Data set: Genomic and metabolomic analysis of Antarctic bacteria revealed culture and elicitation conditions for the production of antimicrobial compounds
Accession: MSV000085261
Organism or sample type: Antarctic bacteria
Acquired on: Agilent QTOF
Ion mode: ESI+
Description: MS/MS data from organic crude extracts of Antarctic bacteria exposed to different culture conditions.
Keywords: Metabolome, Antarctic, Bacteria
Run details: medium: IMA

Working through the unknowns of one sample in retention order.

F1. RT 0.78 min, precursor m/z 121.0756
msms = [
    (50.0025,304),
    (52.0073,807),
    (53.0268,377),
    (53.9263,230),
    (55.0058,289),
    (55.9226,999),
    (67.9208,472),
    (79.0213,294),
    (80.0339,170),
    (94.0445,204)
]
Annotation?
Tentative composition C7H9N2+. Much of the strong signal is not assigned to this ion.

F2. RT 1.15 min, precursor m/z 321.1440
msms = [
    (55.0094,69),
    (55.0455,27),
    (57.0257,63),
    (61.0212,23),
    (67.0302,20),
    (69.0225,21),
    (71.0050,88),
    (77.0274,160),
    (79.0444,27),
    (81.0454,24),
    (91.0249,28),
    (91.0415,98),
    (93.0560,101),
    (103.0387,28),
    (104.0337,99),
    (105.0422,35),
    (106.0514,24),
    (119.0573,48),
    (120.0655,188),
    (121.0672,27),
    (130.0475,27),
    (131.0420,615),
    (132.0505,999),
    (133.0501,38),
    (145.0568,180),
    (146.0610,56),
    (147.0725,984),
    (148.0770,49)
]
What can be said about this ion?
Tentative composition C16H21N2O5+. This scan alone may not settle the call. Much of the strong signal is not assigned to this ion.

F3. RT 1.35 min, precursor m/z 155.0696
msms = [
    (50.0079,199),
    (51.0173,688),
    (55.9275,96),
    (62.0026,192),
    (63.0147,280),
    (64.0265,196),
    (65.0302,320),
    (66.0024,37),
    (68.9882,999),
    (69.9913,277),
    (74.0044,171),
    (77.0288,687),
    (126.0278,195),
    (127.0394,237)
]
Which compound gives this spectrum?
Tentative composition C8H11O3+. Another ion of the same compound would help confirm this. Much of the strong signal is not assigned to this ion.

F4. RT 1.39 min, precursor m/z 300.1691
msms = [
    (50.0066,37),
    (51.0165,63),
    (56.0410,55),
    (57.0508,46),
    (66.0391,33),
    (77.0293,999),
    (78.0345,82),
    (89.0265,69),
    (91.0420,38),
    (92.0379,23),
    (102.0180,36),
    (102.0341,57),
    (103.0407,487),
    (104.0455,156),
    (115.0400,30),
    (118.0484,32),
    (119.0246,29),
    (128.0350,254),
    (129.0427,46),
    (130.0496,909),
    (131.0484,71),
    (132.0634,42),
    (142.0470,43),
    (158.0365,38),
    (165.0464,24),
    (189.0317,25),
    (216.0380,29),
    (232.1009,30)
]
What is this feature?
By mass alone: 102.0341 C7H4N+.

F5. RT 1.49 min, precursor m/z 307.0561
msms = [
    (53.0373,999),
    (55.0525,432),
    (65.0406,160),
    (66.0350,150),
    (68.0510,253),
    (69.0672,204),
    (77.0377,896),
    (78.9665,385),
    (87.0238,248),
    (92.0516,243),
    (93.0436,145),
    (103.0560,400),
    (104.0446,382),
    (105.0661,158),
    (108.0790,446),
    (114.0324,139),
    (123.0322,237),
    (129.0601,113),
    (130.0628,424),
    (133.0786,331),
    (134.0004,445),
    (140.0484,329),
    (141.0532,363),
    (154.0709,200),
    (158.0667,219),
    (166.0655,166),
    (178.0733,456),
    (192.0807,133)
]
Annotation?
Ion formula C16H12NaO5+; adduct and structure open. Another ion of the same compound would help confirm this. Much of the strong signal is not assigned to this ion.

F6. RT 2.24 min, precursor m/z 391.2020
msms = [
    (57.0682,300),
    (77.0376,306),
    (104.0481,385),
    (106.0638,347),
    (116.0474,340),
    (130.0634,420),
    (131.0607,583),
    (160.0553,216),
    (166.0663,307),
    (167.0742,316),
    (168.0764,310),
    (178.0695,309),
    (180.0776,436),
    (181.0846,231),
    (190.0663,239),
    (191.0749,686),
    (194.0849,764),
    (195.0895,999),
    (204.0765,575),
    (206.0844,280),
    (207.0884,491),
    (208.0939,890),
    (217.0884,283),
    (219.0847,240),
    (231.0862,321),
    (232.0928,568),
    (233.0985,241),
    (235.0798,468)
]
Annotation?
By mass alone: 57.0682 C4H9+.

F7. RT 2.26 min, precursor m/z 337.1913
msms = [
    (139.0528,114,"C11H7+"),
    (140.0505,37),
    (166.0645,398,"C12H8N+"),
    (167.0725,999),
    (168.0758,173),
    (178.0646,55,"C13H8N+"),
    (179.0689,32),
    (180.0788,60,"C13H10N+"),
    (181.0811,65),
    (182.0812,39),
    (183.0649,47),
    (191.0683,47),
    (192.0645,59),
    (193.0763,133,"C13H9N2+"),
    (194.0804,64),
    (195.0636,155),
    (195.0909,43,"C13H11N2+"),
    (205.0694,30),
    (206.0819,57),
    (208.0557,29),
    (210.0772,110),
    (218.0844,75),
    (219.0908,142,"C15H11N2+"),
    (220.0970,38),
    (221.0674,65),
    (222.0532,173,"C14H8NO2+"),
    (223.0631,36),
    (235.0837,45,"C15H11N2O+")
]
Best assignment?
Tentative composition C21H25N2O2+.

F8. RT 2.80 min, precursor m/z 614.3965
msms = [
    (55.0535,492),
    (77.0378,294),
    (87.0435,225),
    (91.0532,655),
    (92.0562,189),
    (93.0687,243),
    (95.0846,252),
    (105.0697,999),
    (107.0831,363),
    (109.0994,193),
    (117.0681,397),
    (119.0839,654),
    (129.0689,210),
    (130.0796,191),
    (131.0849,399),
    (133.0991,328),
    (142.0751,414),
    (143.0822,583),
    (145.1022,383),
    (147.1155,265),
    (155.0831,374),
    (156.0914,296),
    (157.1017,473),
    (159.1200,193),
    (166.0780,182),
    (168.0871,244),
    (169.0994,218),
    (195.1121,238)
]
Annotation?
By mass alone: 105.0697 C8H9+, 87.0435 C4H7O2+, 55.0535 C4H7+.

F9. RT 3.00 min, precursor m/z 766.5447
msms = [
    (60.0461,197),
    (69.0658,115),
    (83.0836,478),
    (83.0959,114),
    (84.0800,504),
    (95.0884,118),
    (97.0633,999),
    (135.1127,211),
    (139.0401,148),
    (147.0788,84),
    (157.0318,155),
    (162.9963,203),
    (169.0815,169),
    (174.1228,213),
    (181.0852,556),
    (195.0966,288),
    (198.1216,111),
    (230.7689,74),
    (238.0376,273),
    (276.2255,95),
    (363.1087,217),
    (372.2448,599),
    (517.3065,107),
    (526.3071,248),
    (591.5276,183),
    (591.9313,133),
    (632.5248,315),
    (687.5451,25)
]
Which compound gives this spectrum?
By mass alone: 84.0800 C5H10N+, 83.0836 C6H11+. Possible markers: 84.0800 (lysine or pipecolate immonium).
